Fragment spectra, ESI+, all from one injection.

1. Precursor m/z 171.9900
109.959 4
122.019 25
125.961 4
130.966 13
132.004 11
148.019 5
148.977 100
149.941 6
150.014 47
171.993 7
Likely iron adduct ion: FeC2H9N2O2Na+. Estimated probability 0.91. RT 7.9 min.

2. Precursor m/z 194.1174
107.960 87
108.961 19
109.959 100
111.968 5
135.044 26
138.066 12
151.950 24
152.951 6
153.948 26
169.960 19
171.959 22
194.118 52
Best ion formula, uncertain: C11H16NO2+. The call may need more than this one scan. Some main peaks are unassigned, so the spectrum may be mixed. RT 7.9 min.

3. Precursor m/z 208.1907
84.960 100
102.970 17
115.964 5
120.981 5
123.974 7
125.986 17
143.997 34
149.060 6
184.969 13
Best ion formula, uncertain: C10H26NO3+. The call may need more than this one scan. Some main peaks are unassigned, so the spectrum may be mixed. RT 7.9 min.

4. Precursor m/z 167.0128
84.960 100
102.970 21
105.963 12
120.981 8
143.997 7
Reads as inorganic or metal-containing ion. Estimated probability 0.80. RT 7.8 min.

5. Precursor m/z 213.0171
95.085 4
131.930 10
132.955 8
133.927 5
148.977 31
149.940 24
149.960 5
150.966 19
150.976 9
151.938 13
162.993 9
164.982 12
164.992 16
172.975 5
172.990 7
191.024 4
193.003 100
Reads as inorganic or metal-containing ion. Estimated probability 0.80. RT 7.9 min.

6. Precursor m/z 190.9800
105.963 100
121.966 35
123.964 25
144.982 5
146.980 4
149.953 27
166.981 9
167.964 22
Reads as inorganic or metal-containing ion. Estimated probability 0.80. RT 7.9 min.

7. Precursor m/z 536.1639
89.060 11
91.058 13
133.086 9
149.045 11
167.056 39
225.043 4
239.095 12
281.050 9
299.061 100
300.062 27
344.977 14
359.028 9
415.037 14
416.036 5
Reads as siloxane background ion. Estimated probability 0.95. RT 7.8 min.

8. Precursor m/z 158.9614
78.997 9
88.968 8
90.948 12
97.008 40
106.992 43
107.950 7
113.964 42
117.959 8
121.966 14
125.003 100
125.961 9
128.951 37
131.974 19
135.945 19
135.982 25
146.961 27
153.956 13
Reads as inorganic or metal-containing ion. This scan alone may not settle the call. Estimated probability 0.78. RT 7.8 min.

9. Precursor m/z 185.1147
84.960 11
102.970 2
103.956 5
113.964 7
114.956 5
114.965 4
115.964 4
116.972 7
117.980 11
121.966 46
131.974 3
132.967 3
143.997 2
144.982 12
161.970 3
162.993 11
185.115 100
Reads as inorganic or metal-containing ion. This scan alone may not settle the call. Estimated probability 0.78. RT 7.9 min.

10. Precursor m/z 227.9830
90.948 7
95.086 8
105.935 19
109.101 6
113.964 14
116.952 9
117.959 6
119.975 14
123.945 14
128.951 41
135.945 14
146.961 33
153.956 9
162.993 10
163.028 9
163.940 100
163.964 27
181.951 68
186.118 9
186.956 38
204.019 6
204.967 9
Reads as inorganic or metal-containing ion. Estimated probability 0.80. RT 7.8 min.

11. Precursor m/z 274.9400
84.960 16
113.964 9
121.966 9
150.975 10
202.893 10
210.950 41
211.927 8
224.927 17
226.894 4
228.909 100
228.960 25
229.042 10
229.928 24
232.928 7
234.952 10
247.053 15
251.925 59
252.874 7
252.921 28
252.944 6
Reads as inorganic or metal-containing ion. Estimated probability 0.80. RT 7.8 min.

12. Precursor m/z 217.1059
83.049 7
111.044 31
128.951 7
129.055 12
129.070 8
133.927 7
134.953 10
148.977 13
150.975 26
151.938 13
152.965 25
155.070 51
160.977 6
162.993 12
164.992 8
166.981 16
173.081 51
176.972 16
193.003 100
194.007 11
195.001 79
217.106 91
Best ion formula, uncertain: C10H17O5+. Some main peaks are unassigned, so the spectrum may be mixed. RT 7.9 min.

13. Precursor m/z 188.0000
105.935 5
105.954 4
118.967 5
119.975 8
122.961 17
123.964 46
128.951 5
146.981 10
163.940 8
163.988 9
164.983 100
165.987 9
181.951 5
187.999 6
Reads as inorganic or metal-containing ion. Estimated probability 0.80. RT 7.8 min.

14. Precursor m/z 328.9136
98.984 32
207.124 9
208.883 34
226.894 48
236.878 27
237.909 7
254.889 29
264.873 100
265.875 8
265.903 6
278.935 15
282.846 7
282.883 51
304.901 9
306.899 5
Reads as inorganic or metal-containing ion. Estimated probability 0.80. RT 7.8 min.

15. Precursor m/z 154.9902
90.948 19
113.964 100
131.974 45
Reads as inorganic or metal-containing ion. Estimated probability 0.80. RT 7.9 min.

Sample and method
Instrument: Q Exactive
Sample metadata: run type: blank
Title: ONR RatStudy
